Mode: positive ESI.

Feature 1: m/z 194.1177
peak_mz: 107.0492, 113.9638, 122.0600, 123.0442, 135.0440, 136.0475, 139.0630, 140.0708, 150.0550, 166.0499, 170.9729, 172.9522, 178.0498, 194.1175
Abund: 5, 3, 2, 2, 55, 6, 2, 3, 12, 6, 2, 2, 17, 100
ion: C7H7O+, -, -, -, C8H7O2+, -, -, C7H10NO2+, C8H8NO2+, -, -, -, -, precursor
Annotation?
C11H16NO2+; most likely C11H15NO2 as [M+H]+. No structure assigned. Elutes at 92 s.

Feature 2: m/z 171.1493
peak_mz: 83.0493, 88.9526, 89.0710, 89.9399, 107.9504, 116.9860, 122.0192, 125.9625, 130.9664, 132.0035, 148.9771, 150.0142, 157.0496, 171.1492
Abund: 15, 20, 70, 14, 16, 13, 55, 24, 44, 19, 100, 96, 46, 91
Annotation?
Best ion formula, uncertain: C9H19N2O+. Possibly formed in the source. Some main peaks are unassigned, so the spectrum may be mixed. Elutes at 93 s.

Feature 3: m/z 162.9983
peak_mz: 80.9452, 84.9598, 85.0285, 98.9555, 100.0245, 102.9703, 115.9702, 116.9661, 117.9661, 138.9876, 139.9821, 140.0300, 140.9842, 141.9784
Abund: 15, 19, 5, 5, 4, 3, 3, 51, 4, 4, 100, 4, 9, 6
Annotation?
Likely inorganic or metal-containing ion. Elutes at 93 s.

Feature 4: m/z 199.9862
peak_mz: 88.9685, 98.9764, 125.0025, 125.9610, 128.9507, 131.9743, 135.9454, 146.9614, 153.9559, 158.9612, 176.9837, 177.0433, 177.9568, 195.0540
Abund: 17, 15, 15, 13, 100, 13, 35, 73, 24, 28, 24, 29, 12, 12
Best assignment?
Likely inorganic or metal-containing ion. Elutes at 93 s.

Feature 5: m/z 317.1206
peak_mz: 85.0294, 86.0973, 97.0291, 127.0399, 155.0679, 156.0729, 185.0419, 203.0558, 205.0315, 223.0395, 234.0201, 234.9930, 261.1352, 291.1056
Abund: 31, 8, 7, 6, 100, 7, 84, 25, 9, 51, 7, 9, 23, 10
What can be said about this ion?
Precursor loses C6H10O5 to 155.0679. Fragments with one fitting formula: 97.0291 C5H5O2+. No formula scored well. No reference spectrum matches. Elutes at 94 s.

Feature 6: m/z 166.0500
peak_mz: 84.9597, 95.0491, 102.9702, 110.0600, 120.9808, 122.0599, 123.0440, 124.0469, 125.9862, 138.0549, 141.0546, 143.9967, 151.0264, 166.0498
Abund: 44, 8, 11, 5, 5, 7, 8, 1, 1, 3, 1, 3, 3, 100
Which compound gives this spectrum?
Ion formula C8H8NO3+; adduct and structure open. Possibly formed in the source. Elutes at 96 s.

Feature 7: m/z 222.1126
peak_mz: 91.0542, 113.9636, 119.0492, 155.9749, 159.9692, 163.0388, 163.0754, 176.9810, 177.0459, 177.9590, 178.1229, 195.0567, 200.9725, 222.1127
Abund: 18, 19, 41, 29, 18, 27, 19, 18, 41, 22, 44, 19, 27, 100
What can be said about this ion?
Ion formula C12H16NO3+; adduct and structure open. Elutes at 96 s.

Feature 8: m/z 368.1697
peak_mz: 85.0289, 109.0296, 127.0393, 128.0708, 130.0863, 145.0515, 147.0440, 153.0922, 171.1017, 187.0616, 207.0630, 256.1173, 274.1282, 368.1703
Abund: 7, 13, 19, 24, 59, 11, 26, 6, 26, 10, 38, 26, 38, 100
ion: C4H5O2+, -, C6H7O3+, C6H10NO2+, C6H12NO2+, C9H7NO+•, C9H7O2+, -, C9H15O3+, -, -, C12H18NO5+, C12H20NO6+, precursor
Identity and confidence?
Best ion formula, uncertain: C18H26NO7+. This scan alone may not settle the call. Elutes at 96 s.

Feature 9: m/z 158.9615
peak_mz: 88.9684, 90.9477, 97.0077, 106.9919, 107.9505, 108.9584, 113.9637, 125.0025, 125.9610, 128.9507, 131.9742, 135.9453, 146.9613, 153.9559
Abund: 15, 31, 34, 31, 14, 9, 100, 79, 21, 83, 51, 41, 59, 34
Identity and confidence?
Likely inorganic or metal-containing ion. Elutes at 97 s.

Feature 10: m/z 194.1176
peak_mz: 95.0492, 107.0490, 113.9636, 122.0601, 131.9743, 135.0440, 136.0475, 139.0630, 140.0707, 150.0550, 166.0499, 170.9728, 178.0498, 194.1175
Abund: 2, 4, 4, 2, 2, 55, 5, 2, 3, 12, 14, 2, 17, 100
ion: -, C7H7O+, -, -, -, C8H7O2+, -, -, C7H10NO2+, C8H8NO2+, -, -, -, precursor
Identity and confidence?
C11H16NO2+; most likely C11H15NO2 as [M+H]+. No structure assigned. Elutes at 97 s.

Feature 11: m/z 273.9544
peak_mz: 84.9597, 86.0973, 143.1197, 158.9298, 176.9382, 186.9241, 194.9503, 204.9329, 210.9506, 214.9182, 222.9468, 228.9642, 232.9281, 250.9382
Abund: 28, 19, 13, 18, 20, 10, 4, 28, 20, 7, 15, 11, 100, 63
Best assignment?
Likely inorganic or metal-containing ion. Elutes at 99 s.

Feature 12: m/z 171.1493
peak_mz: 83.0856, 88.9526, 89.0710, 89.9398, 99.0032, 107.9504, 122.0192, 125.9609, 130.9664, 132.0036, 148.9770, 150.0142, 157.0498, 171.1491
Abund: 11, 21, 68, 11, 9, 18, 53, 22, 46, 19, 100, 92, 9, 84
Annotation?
Best ion formula, uncertain: C9H19N2O+. This spectrum alone may not be enough to confirm it. Some main peaks are unassigned, so the spectrum may be mixed. Elutes at 99 s.

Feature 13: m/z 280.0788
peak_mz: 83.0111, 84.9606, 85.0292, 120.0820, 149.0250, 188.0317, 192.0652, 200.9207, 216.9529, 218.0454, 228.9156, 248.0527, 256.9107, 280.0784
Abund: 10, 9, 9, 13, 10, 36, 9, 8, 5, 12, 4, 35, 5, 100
ion: C2H4NaO2+, -, C4H5O2+, -, -, C8H7NNaO3+, C10H10NO3+, -, -, -, -, C10H11NNaO5+, -, precursor
What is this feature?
Best ion formula, uncertain: C11H15NNaO6+. This scan alone may not settle the call. Elutes at 100 s.

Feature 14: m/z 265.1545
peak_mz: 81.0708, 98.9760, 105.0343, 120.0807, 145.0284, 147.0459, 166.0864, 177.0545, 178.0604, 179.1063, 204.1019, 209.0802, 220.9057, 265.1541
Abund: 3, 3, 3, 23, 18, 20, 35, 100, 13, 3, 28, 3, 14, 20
ion: -, -, -, C8H10N+, C9H5O2+, -, C9H12NO2+, C10H9O3+, -, -, C12H14NO2+, -, -, precursor
Best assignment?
C14H21N2O3+; most likely C14H20N2O3 as [M+H]+. No structure assigned. Likely class: Carboxylic acids and derivatives. Elutes at 103 s.

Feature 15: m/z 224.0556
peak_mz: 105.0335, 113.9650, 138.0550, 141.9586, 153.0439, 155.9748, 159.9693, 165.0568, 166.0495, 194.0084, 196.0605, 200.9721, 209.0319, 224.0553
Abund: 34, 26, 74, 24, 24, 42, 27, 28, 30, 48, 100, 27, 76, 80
ion: C7H5O+, -, C7H8NO2+, -, -, -, -, -, C8H8NO3+, -, C9H10NO4+, -, C9H7NO5+•, precursor
What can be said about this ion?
Ion formula C10H10NO5+; adduct and structure open. This scan alone may not settle the call. Elutes at 105 s.

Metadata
Organism or sample type: Zea mays with Bacillus subtilis
Mass spectrometer: Q-Exactive
Preparation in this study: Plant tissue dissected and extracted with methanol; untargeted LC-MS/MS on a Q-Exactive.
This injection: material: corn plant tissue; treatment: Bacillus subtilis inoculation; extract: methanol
Data set: Corn-Bacillus Interaction V
